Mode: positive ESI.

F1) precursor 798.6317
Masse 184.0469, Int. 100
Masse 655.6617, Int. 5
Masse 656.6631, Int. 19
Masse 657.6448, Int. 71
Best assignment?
Tentative composition C46H89NO7P+. A better scan would help confirm this. Observed at 3579 s.

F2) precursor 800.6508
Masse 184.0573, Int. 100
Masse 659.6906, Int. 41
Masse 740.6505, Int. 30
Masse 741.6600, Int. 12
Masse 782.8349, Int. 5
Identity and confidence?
Tentative composition C46H91NO7P+. Observed at 3839 s.

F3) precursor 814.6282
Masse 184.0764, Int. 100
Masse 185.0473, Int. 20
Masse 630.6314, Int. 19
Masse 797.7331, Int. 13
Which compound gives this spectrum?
The ion is C46H89NO8P+. Observed at 3664 s.

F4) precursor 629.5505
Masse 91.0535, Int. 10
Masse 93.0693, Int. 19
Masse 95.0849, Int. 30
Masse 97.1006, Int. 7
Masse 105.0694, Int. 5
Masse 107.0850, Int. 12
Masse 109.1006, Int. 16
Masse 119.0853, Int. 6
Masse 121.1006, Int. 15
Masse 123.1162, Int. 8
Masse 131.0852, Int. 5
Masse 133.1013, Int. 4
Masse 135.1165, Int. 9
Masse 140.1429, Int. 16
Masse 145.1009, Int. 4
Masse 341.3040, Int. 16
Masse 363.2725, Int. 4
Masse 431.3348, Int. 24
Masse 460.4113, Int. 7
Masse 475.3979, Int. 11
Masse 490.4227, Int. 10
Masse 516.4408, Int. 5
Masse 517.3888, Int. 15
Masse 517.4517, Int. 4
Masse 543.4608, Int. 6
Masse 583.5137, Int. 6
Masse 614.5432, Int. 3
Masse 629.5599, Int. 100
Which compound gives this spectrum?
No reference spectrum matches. No formula scored well. Small ions: 145.1009 C11H13+, 140.1429 C9H18N+, 135.1165 C10H15+, 133.1013 C10H13+, 131.0852 C10H11+, 123.1162 C9H15+, 121.1006 C9H13+, 119.0853 C9H11+, 109.1006 C8H13+, 107.0850 C8H11+, 105.0694 C8H9+, 97.1006 C7H13+, 95.0849 C7H11+, 93.0693 C7H9+, 91.0535 C7H7+. Often a marker: 91.0535 (benzyl or tropylium); isomers are possible. Observed at 2293 s.

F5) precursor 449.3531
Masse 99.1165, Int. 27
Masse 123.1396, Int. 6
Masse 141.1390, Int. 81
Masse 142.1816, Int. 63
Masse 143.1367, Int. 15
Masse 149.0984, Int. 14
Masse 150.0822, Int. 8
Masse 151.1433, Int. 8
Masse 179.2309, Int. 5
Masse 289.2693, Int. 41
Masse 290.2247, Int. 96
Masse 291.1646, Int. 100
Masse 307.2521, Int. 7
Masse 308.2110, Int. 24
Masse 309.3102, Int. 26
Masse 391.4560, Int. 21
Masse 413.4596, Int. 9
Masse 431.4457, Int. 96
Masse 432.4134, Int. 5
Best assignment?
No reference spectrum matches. No formula scored well. Small ions: 141.1390 C8H17N2+, 99.1165 C7H15+. Observed at 2937 s.

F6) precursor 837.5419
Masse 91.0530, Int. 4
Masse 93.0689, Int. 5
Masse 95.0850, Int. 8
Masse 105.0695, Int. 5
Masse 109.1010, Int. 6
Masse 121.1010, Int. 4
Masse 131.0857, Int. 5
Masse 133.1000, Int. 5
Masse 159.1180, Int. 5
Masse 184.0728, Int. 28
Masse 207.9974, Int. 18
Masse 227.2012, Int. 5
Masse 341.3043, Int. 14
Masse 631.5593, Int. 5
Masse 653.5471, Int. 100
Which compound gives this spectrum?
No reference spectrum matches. No formula scored well. Small ions: 109.1010 C8H13+, 95.0850 C7H11+. Observed at 2490 s.

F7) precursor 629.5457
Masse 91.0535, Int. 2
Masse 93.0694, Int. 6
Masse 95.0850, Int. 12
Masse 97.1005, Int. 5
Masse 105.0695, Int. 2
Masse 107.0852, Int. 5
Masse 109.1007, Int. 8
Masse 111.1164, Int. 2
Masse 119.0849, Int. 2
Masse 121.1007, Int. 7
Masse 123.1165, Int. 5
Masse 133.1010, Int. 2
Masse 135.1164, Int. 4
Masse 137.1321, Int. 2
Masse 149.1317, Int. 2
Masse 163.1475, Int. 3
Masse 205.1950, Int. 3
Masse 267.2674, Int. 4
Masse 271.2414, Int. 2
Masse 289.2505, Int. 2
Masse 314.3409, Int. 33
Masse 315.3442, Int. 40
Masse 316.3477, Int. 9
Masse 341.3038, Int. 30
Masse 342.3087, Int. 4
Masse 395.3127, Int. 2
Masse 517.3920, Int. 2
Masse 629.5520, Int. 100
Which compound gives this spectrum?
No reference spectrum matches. No formula scored well. Small ions: 163.1475 C12H19+, 149.1317 C11H17+, 137.1321 C10H17+, 135.1164 C10H15+, 133.1010 C10H13+, 123.1165 C9H15+, 121.1007 C9H13+, 119.0849 C9H11+, 111.1164 C8H15+, 109.1007 C8H13+, 107.0852 C8H11+, 105.0695 C8H9+, 97.1005 C7H13+, 95.0850 C7H11+, 93.0694 C7H9+, 91.0535 C7H7+. Observed at 2406 s.

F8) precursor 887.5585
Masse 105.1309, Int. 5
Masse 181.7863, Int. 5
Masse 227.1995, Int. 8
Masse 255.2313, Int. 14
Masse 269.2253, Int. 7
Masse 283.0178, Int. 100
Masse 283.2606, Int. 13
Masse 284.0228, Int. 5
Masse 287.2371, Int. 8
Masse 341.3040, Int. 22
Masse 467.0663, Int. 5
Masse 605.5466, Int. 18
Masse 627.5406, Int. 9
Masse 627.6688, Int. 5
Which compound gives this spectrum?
Ion C45H85NaO13P+, likely [M+Na]+ of C45H85O13P; structure open. Confidence 0.76. Observed at 2704 s.
Peaks: 227.1995 C14H27O2+ | 255.2313 C16H31O2+ | 269.2253 C20H29+ | 283.0178 C6H13NaO9P+ | 283.2606 C18H35O2+ | 287.2371 C20H31O+ | 341.3040 C21H41O3+ | 627.5406 C36H77NaO4P+

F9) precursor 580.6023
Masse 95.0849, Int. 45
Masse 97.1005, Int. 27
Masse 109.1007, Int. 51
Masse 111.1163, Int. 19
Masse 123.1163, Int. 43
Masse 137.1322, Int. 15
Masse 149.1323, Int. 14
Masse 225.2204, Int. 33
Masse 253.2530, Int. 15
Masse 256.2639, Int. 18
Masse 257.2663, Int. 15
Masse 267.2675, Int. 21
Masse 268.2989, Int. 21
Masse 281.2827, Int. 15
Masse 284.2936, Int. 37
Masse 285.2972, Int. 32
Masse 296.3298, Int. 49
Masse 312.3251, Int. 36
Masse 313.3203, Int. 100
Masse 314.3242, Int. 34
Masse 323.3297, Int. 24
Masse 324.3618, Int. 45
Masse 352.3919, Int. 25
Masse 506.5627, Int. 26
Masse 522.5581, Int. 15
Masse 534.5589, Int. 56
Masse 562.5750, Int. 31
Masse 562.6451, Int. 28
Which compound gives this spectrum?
Tentative composition C38H78NO2+. A better scan would help confirm this. Confidence 0.74. Observed at 3919 s.
Peaks: 95.0849 C7H11+ | 97.1005 C7H13+ | 109.1007 C8H13+ | 111.1163 C8H15+ | 123.1163 C9H15+ | 137.1322 C10H17+ | 149.1323 C11H17+ | 225.2204 C15H29O+ | 253.2530 C17H33O+ | 267.2675 C18H35O+ | 268.2989 C18H38N+ | 281.2827 C19H37O+ | 284.2936 C18H38NO+ | 296.3298 C20H42N+ | 312.3251 C20H42NO+ | 323.3297 C22H43O+ | 324.3618 C22H46N+ | 352.3919 C24H50N+ | 506.5627 C35H72N+ (loss of C3H6O2) | 522.5581 C35H72NO+ (loss of C3H6O) | 534.5589 C36H72NO+ (loss of C2H6O)

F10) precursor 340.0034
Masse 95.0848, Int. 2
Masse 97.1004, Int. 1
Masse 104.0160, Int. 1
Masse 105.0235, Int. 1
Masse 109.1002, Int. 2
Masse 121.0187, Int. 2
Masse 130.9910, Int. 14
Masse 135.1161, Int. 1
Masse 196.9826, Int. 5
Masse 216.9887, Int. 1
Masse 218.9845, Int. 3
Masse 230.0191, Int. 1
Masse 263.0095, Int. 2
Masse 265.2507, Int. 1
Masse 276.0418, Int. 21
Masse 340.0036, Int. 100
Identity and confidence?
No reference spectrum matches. Ranked ion formulas (unconfirmed): C12H10N3O5S2+ (score 0.43, explains 70%). Small ions: 135.1161 C10H15+, 109.1002 C8H13+, 97.1004 C7H13+, 95.0848 C7H11+. Observed at 3251 s.

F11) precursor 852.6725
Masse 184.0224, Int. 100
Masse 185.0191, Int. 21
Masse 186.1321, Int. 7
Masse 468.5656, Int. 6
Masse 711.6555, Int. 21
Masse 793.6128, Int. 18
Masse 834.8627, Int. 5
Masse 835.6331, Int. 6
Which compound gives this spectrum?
Tentative composition C50H93NO7P+. What was isolated is the M+2 isotope of that ion. Observed at 3734 s.

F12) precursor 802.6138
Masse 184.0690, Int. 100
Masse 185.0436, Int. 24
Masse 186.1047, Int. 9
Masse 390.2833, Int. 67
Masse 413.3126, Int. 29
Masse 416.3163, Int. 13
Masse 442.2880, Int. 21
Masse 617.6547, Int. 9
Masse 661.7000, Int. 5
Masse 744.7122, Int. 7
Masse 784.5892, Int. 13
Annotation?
Tentative composition C48H84NO8+. Observed at 3459 s.

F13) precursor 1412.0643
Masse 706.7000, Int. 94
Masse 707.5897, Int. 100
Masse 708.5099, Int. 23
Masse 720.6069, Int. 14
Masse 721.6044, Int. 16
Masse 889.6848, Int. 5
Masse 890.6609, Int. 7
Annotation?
Tentative composition C76H153N2O16P2+. This ion alone may not settle the call. Much of the strong signal is not assigned to this ion. Observed at 3122 s.

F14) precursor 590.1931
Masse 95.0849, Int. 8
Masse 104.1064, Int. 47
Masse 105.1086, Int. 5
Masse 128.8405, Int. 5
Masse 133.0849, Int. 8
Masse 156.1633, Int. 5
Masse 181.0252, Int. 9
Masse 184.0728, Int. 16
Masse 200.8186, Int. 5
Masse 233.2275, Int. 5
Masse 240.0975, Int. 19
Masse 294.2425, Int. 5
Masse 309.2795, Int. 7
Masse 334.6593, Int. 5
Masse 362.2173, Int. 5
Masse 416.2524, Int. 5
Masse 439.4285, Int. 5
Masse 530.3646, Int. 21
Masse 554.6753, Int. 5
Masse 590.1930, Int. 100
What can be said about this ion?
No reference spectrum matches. No formula scored well. Small ions: 104.1064 C5H14NO+, 95.0849 C7H11+. Often a marker: 104.1064 (choline); isomers are possible. Observed at 2449 s.

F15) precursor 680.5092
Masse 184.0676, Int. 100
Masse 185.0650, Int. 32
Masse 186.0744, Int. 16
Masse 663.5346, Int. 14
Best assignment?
Tentative composition C36H73NO8P+. What was isolated is the M+2 isotope of that ion. Observed at 2696 s.

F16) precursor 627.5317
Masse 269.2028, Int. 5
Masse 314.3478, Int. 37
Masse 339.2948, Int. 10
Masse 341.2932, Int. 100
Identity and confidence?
The ion is C41H71O4+. A better scan would help confirm this. Much of the strong signal is not assigned to this ion. Observed at 2386 s.

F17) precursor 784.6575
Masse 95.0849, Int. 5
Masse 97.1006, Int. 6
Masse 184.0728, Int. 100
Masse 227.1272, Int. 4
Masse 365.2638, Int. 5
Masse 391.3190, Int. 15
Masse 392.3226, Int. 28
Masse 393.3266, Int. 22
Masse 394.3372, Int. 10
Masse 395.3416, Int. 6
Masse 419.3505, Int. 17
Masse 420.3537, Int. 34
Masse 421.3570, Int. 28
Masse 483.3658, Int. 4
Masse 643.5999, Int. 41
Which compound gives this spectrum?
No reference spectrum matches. No formula scored well. Small ions: 97.1006 C7H13+, 95.0849 C7H11+. Observed at 3747 s.

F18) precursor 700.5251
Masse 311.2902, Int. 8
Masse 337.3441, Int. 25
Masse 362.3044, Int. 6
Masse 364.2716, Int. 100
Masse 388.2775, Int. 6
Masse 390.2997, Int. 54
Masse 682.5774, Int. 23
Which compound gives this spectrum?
Tentative composition C39H75NO7P+. Confidence 0.63. Observed at 3398 s.
Peaks: 337.3441 C23H45O+ | 362.3044 C23H40NO2+ | 390.2997 C24H40NO3+

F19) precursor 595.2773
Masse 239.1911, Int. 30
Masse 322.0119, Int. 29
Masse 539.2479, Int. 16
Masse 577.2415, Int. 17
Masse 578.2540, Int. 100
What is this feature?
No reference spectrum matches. Ranked ion formulas (unconfirmed): C34H41F2N2O3S+ (score 0.14, explains 88%). Observed at 2308 s.

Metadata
Organism: Homo sapiens
MS platform: LTQ Orbitrap Velos
Treatment: icMERS-CoV infection
Time: 0 h
Method: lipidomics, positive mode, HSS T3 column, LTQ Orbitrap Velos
Extract: MPLEx chloroform phase (lipids)
Material: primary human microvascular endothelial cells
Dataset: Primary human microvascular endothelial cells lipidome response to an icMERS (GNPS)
Keywords: omics, lipidomics, MERS-CoV
